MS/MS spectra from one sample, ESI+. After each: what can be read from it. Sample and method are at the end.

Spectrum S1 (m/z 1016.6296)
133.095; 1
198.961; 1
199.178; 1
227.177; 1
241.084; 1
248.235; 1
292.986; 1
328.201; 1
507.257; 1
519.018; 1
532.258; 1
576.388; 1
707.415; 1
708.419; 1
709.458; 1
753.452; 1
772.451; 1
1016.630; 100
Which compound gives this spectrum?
C50H87N7NaO13+; most likely C50H87N7O13 as [M+Na]+. No structure assigned. This ion alone may not settle the call. Retention 429 s.
Annotated peaks: 1016.630 = precursor; 198.961 = C3N2NaO7+

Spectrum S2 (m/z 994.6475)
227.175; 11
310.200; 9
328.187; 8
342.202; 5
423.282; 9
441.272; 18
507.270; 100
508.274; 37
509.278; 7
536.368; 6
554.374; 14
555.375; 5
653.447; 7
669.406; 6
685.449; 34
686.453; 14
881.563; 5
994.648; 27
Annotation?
Tentatively Lipopeptide NO, CC(C)CCCCCCC1CC(=O)NC(CCC(=O)O)C(=O)NC(CC(C)C)C(=O)NC(CC(C)C)C(=O)NC(C(C)C)C(=O)NC(CC(=O)O)C(=O)NC(CC(C)C)C(=O)NC(CC(C)C)C(=O)O1 or a related isomer (C50H87N7O13, [M+H]+). Class: Peptidomimetics. This scan alone may not settle the call. Retention 430 s.
Annotated peaks: 994.648 = precursor; 227.175 = C12H23N2O2+

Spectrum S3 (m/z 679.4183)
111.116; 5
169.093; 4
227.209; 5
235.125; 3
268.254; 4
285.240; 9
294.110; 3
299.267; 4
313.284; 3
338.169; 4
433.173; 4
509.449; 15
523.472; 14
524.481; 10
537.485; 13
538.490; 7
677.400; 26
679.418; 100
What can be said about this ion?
Composition C39H60NaO8+; not identified further. This ion alone may not settle the call. Retention 448 s.

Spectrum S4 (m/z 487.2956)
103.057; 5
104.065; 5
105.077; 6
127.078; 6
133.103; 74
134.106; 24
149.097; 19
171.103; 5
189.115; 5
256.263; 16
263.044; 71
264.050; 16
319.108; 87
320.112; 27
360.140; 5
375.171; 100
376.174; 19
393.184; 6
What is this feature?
Tentatively CC(C)(C)c1cc2c(c(C(C)(C)C)c1)OP(=O)(O)Oc1c(cc(C(C)(C)C)cc1C(C)(C)C)C2 (C29H43O4P, [M+H]+). This scan alone may not settle the call. Retention 415 s.
Chance of each structure for C29H43O4P [M+H]+: CC(C)(C)c1cc2c(c(C(C)(C)C)c1)OP(=O)(O)Oc1c(cc(C(C)(C)C)cc1C(C)(C)C)C2: 53%; none of these: 47%
Annotated peaks: 375.171 = C21H28O4P+; 319.108 = C17H20O4P+; 149.097 = C10H13O+; 133.103 = C10H13+

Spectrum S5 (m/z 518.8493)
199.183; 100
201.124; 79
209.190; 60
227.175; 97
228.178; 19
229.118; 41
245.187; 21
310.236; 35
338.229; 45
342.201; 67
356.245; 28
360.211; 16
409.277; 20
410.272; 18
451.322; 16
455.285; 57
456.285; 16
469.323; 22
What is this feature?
Unknown. Retention 463 s.

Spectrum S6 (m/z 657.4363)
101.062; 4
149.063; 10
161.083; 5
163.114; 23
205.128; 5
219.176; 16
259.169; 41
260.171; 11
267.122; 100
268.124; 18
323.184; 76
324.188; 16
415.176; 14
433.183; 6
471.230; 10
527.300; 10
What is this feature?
Tentatively CC(C)(C)c1cc(CCC(=O)OCC(CO)(CO)COC(=O)CCc2cc(C(C)(C)C)c(O)c(C(C)(C)C)c2)cc(C(C)(C)C)c1O (C39H60O8, [M+H]+). Retention 448 s.
Chance of each structure for C39H60O8 [M+H]+: CC(C)(C)c1cc(CCC(=O)OCC(CO)(CO)COC(=O)CCc2cc(C(C)(C)C)c(O)c(C(C)(C)C)c2)cc(C(C)(C)C)c1O: 63%; CC(C)(C)c1cc(CCC(=O)OCC(C)(COC(=O)CCc2cc(C(C)(C)C)c(O)c(C(C)(C)C)c2)C(O)O)cc(C(C)(C)C)c1O: 7%; none of these: 30%
Annotated peaks: 527.300 = C31H43O7+; 433.183 = C23H29O8+; 415.176 = C23H27O7+; 323.184 = C18H27O5+; 267.122 = C14H19O5+; 259.169 = C17H23O2+; 219.176 = C15H23O+

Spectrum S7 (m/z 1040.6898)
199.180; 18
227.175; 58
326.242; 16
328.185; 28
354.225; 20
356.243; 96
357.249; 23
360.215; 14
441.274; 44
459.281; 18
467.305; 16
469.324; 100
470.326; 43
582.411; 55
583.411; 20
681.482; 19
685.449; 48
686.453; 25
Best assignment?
Tentatively CC(C)CCCCCCCCC(O)CC(=O)NC(CCC(=O)O)C(=O)NC(CC(C)C)C(=O)NC(CC(C)C)C(=O)NC(C(=O)NC(CC(=O)O)C(=O)NC(CC(C)C)C(=O)NC(CC(C)C)C(=O)O)C(C)C or a related isomer (C52H93N7O14, [M+H]+). Class: Carboxylic acids and derivatives. Retention 416 s.
Chance of each structure for C52H93N7O14 [M+H]+: CC(C)CCCCCCCCC(O)CC(=O)NC(CCC(=O)O)C(=O)NC(CC(C)C)C(=O)NC(CC(C)C)C(=O)NC(C(=O)NC(CC(=O)O)C(=O)NC(CC(C)C)C(=O)NC(CC(C)C)C(=O)O)C(C)C: 10%; Gageostatin A, CCC(C)CCCCCCCC(O)CC(=O)NC(CCC(=O)O)C(=O)NC(CC(C)C)C(=O)NC(CC(C)C)C(=O)NC(C(=O)NC(CC(=O)O)C(=O)NC(CC(C)C)C(=O)NC(CC(C)C)C(=O)O)C(C)C: 8%; CCCCCCCCCCCC(O)CC(=O)NC(CCC(=O)O)C(=O)NC(CC(C)C)C(=O)NC(CC(C)C)C(=O)NC(C(=O)NC(CC(=O)O)C(=O)NC(CC(C)C)C(=O)NC(CC(C)C)C(=O)O)C(C)C: 7%; none of these: 75%
Annotated peaks: 227.175 = C12H23N2O2+; 199.180 = C11H23N2O+

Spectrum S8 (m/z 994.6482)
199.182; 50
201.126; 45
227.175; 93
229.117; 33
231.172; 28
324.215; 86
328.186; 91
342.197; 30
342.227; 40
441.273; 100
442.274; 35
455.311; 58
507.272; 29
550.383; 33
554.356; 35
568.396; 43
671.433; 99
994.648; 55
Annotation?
Tentatively CC(C)CCCCCCCC1CC(=O)NC(CCC(=O)O)C(=O)NC(CC(C)C)C(=O)NC(CC(C)C)C(=O)NC(C(C)C)C(=O)NC(CC(=O)O)C(=O)NC(CC(C)C)C(=O)NC(C(C)C)C(=O)O1 or a related isomer (C50H87N7O13, [M+H]+). Class: Peptidomimetics. Retention 445 s.
Chance of each structure for C50H87N7O13 [M+H]+: CC(C)CCCCCCCC1CC(=O)NC(CCC(=O)O)C(=O)NC(CC(C)C)C(=O)NC(CC(C)C)C(=O)NC(C(C)C)C(=O)NC(CC(=O)O)C(=O)NC(CC(C)C)C(=O)NC(C(C)C)C(=O)O1: 11%; CCC(C)CCCCCCC1CC(=O)NC(CCC(=O)O)C(=O)NC(CC(C)C)C(=O)NC(CC(C)C)C(=O)NC(C(C)C)C(=O)NC(CC(=O)O)C(=O)NC(CC(C)C)C(=O)NC(C(C)C)C(=O)O1: 3%; none of these: 86%
Annotated peaks: 994.648 = precursor; 231.172 = C11H23N2O3+; 227.175 = C12H23N2O2+; 199.182 = C11H23N2O+

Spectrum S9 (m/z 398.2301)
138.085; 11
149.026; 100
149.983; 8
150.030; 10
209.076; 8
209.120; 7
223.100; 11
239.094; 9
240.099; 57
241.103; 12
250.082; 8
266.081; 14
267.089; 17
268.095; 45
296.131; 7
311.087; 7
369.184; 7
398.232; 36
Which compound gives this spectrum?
Tentatively Diethylamino hydroxybenzoyl hexyl benzoate, CCCCCCOC(=O)c1ccccc1C(=O)c1ccc(N(CC)CC)cc1O (C24H31NO4, [M+H]+). Class: Benzene and substituted derivatives. Retention 433 s.
Chance of each structure for C24H31NO4 [M+H]+: Diethylamino hydroxybenzoyl hexyl benzoate, CCCCCCOC(=O)c1ccccc1C(=O)c1ccc(N(CC)CC)cc1O: 58%; hexyl 2-[5-(diethylamino)-2-hydroxybenzoyl]benzoate, CCCCCCOC(=O)c1ccccc1C(=O)c1cc(N(CC)CC)ccc1O: 5%; hexyl 2-[3-(diethylamino)-2-hydroxybenzoyl]benzoate, CCCCCCOC(=O)c1ccccc1C(=O)c1cccc(N(CC)CC)c1O: 3%; none of these: 34%
Annotated peaks: 398.232 = precursor; 296.131 = C18H18NO3+; 268.095 = C16H14NO3+

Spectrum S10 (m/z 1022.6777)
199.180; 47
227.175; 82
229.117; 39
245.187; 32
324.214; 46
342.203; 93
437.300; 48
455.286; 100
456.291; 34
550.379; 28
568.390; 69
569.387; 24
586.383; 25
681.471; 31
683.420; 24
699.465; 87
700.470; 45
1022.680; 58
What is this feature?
Tentatively [Leu4]Surfactin, CC(C)CCCCCCCC1CC(=O)NC(CCC(=O)O)C(=O)NC(CC(C)C)C(=O)NC(CC(C)C)C(=O)NC(CC(C)C)C(=O)NC(CC(=O)O)C(=O)NC(CC(C)C)C(=O)NC(CC(C)C)C(=O)O1 or a related isomer (C52H91N7O13, [M+H]+). Class: Peptidomimetics. Retention 449 s.
Annotated peaks: 1022.680 = precursor; 245.187 = C12H25N2O3+; 227.175 = C12H23N2O2+

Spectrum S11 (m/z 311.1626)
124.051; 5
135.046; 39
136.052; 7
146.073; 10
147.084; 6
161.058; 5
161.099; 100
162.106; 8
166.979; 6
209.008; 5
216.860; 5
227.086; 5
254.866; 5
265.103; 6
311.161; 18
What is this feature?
Composition C20H23O3+; not identified further. This scan alone may not settle the call. Some main peaks are unassigned, so the spectrum may be mixed. Retention 434 s.

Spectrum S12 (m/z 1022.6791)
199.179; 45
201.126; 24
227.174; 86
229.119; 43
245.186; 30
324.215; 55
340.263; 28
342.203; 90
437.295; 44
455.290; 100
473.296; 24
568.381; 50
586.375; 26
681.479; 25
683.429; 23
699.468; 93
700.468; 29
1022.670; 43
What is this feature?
Tentatively [Leu4]Surfactin, CC(C)CCCCCCCC1CC(=O)NC(CCC(=O)O)C(=O)NC(CC(C)C)C(=O)NC(CC(C)C)C(=O)NC(CC(C)C)C(=O)NC(CC(=O)O)C(=O)NC(CC(C)C)C(=O)NC(CC(C)C)C(=O)O1 or a related isomer (C52H91N7O13, [M+H]+). Class: Peptidomimetics. Retention 450 s.
Annotated peaks: 1022.670 = precursor; 245.186 = C12H25N2O3+; 201.126 = C9H17N2O3+

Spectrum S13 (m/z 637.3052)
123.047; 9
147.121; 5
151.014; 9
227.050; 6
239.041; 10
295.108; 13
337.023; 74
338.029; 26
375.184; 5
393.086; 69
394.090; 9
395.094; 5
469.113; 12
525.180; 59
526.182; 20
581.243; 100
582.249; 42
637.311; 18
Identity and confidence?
Tentative composition C33H51O8P2+. Retention 453 s.
Chance of each structure for C33H50O8P2 [M+H]+: CC(C)(C)c1ccc(OP2(=O)OCC3(CO2)COP(=O)(Oc2ccc(C(C)(C)C)cc2C(C)(C)C)OC3)c(C(C)(C)C)c1: 47%; none of these: 53%
Annotated peaks: 637.311 = precursor; 581.243 = C29H43O8P2+ (C4H8 lost); 525.180 = C25H35O8P2+; 393.086 = C15H23O8P2+

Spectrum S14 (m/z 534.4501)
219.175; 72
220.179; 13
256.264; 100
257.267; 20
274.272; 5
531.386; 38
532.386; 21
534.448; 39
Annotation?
Tentative composition C33H60NO4+. This scan alone may not settle the call. Retention 420 s.
Annotated peaks: 534.448 = precursor; 256.264 = C16H34NO+; 219.175 = C15H23O+

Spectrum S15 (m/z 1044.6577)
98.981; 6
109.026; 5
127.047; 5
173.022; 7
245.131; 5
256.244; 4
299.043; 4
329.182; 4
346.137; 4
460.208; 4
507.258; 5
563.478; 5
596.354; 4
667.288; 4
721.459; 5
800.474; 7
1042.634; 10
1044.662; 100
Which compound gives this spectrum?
Composition C52H91N7NaO13+; not identified further. Class: Peptidomimetics. This scan alone may not settle the call. Retention 451 s.

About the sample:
Source: Bacillus subtilis
Mass spectrometer: maXis
Strain: EA-CB0015
Genotype: morphotype T
Title: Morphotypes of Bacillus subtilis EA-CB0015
